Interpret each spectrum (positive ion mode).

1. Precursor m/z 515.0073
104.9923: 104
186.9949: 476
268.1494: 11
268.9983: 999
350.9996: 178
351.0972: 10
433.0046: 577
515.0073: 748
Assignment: Reads as salt cluster ion (C12H18O12Na7+). (p = 0.92). RT = 23 s

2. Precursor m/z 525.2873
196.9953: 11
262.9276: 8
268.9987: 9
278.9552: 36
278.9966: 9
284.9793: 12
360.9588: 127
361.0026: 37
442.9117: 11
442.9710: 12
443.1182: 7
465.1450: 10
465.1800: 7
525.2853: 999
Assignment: Ion formula probably C22H46NaO12+. Another ion of the same compound would help confirm this. RT = 23 s

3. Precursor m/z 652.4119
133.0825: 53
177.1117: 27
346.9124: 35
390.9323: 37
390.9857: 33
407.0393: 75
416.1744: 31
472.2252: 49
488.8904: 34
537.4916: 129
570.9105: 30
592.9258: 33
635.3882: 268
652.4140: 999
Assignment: Ion formula probably C28H62NO15+. The call may need more than this one scan. RT = 24 s

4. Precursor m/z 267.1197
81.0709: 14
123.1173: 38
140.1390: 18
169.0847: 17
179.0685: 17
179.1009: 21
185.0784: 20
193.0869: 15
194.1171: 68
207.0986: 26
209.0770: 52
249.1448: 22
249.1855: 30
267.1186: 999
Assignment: Ion formula probably C12H20NaO5+. The call may need more than this one scan. RT = 24 s

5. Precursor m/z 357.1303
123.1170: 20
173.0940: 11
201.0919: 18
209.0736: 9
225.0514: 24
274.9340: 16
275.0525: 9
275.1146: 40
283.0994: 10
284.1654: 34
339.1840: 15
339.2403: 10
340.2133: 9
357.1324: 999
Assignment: By mass alone: 123.1170 C9H15+. RT = 25 s

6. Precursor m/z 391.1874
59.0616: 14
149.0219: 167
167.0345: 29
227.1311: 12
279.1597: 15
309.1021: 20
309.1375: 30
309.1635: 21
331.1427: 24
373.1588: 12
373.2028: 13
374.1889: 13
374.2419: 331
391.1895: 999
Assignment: The ion is C20H32KO5+. Another ion of the same compound would help confirm this. RT = 25 s

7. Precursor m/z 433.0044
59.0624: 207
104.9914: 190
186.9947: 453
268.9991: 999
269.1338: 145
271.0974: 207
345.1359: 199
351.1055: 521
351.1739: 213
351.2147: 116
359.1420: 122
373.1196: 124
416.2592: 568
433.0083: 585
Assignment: Reads as salt cluster ion (C10H15O10Na6+). This scan alone may not settle the call. (p = 0.81). RT = 26 s

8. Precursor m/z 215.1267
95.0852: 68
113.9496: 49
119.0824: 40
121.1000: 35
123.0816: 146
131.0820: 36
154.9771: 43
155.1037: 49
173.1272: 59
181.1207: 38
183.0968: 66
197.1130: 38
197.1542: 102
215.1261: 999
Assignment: Ion formula probably C11H19O4+. This scan alone may not settle the call. RT = 27 s

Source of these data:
Species: Mus musculus
Material: macrophages
Genotype: wild type
Treatment: BSA (control)
Method: QTOF positive mode
Data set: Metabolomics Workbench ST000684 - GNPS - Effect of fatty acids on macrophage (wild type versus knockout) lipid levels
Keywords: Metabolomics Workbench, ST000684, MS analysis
